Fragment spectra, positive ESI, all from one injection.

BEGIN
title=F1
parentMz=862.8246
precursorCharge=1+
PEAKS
535.570/100; 537.515/302; 561.590/55; 563.503/697 C36H67O4+; 565.543/354; 575.484/104; 577.683/65; 579.555/21
589.585/1000; 591.639/223; 603.549/66; 604.470/30; 605.720/68; 606.770/23; 611.311/20; 617.552/21
780.562/26; 804.690/28; 843.941/22; 844.909/50; 845.819/319
END
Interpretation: Ion formula probably C55H108NO5+. Estimated probability 0.58. It comes off at 1743 s.

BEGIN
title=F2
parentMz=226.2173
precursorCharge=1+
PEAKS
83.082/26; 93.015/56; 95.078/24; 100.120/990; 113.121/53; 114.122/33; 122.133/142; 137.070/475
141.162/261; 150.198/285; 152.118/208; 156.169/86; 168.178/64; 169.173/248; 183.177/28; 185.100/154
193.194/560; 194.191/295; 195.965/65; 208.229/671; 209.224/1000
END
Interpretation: Ion formula probably C14H28NO+. This scan alone may not settle the call. Much of the strong signal is not assigned to this ion. It comes off at 1735 s.

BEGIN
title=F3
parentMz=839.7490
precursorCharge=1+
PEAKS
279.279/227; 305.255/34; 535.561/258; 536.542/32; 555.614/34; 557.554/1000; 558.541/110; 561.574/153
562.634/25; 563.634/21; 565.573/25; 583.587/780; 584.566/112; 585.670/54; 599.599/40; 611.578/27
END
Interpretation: Ion formula probably C53H100NaO5+. This ion alone may not settle the call. It comes off at 1731 s.

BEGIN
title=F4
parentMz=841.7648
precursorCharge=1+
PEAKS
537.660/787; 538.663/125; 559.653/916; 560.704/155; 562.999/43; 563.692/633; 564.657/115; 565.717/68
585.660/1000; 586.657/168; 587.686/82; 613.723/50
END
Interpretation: Ion formula probably C53H102NaO5+. This ion alone may not settle the call. It comes off at 1738 s.

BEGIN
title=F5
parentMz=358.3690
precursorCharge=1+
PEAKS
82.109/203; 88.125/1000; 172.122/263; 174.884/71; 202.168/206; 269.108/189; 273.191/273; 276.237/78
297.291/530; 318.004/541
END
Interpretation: Ion formula probably C22H48NO2+. Much of the strong signal is not assigned to this ion. It comes off at 1736 s.

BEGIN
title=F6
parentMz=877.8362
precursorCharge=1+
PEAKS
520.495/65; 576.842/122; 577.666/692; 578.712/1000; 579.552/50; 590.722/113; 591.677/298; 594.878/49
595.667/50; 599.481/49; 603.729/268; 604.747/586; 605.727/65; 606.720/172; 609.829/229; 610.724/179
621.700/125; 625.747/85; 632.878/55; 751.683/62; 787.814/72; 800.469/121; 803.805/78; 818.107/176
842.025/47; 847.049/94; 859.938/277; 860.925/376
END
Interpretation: Ion formula probably C55H109N2O5+. This scan alone may not settle the call. It comes off at 1739 s.

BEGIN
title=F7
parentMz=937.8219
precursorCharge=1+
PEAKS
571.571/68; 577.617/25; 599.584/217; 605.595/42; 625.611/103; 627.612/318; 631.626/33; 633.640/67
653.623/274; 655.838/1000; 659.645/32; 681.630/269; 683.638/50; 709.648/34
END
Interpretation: The ion is C59H110NaO6+. This scan alone may not settle the call. It comes off at 1745 s.

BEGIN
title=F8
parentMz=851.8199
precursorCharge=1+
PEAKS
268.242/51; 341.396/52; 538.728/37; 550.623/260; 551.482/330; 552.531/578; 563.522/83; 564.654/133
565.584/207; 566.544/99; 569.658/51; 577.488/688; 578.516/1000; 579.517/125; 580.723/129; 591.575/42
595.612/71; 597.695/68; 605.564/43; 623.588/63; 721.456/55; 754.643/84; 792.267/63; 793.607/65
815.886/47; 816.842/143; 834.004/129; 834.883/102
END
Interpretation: Ion formula probably C53H107N2O5+. This scan alone may not settle the call. It comes off at 1743 s.

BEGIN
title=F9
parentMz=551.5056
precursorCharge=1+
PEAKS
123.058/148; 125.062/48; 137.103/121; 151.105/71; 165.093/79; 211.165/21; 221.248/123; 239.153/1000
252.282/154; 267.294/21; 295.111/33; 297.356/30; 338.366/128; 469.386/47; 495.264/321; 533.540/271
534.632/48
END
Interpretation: The ion is C35H67O4+. This scan alone may not settle the call. It comes off at 1733 s.

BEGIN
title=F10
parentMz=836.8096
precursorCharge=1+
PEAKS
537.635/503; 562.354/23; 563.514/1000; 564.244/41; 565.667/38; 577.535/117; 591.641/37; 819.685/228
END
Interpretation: Ion formula probably C53H106NO5+. Much of the strong signal is not assigned to this ion. It comes off at 1738 s.

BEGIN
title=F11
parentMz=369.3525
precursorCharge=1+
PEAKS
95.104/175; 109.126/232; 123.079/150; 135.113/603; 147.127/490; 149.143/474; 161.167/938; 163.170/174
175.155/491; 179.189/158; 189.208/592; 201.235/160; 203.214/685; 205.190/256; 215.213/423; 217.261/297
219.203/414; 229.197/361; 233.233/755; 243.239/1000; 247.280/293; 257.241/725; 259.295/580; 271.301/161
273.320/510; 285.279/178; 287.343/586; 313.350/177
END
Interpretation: The ion is C27H45+. This scan alone may not settle the call. Much of the strong signal is not assigned to this ion. It comes off at 1744 s.

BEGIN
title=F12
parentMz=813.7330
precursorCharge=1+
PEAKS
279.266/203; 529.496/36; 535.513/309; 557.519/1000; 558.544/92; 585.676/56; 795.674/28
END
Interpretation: Ion formula probably C51H98NaO5+. This ion alone may not settle the call. It comes off at 1735 s.

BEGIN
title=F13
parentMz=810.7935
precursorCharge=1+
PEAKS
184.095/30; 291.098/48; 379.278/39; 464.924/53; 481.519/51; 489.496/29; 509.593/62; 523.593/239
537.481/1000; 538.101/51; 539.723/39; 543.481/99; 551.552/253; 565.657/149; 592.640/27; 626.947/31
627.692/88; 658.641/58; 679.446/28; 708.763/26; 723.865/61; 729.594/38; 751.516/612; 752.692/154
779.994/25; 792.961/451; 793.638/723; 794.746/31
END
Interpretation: Ion formula probably C51H104NO5+. Much of the strong signal is not assigned to this ion. It comes off at 1740 s.

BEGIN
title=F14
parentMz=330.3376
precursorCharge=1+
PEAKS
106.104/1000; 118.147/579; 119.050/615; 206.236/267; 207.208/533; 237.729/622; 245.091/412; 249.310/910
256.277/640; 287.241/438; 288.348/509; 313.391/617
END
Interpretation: The ion is C20H44NO2+. Much of the strong signal is not assigned to this ion. It comes off at 1742 s.

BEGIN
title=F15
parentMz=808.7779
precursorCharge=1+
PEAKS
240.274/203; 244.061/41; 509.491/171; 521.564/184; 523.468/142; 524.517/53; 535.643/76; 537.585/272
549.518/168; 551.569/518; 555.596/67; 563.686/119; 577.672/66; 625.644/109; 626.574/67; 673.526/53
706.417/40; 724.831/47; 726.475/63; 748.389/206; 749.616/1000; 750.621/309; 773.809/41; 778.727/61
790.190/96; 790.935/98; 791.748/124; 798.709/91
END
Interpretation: Ion formula probably C51H102NO5+. It comes off at 1734 s.

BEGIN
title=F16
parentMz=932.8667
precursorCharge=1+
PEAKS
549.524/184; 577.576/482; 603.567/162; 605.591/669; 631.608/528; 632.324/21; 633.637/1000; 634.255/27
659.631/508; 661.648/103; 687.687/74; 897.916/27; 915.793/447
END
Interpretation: Ion formula probably C59H114NO6+. This scan alone may not settle the call. It comes off at 1744 s.

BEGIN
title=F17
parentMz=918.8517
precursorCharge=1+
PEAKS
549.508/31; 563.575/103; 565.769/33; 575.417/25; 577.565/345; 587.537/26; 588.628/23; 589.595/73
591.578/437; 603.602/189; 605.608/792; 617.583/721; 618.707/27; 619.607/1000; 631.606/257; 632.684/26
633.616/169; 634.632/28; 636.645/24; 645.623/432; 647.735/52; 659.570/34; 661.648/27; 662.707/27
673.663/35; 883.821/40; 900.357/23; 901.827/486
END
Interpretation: The ion is C58H112NO6+. This scan alone may not settle the call. It comes off at 1733 s.

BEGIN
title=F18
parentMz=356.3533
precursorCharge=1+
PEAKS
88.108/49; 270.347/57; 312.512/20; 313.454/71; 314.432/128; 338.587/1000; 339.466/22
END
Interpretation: The ion is C22H46NO2+. Much of the strong signal is not assigned to this ion. It comes off at 1742 s.

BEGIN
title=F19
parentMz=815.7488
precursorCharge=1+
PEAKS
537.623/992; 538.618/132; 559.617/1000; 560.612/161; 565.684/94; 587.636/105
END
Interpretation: Ion formula probably C51H100NaO5+. This ion alone may not settle the call. It comes off at 1741 s.

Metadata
Organism or sample type: Homo sapiens
Acquired on: LTQ Orbitrap Velos
Treatment: viral protein NSP10 plasmid
Strain: HEK293T
Time: 48 h
Material: cells
Study: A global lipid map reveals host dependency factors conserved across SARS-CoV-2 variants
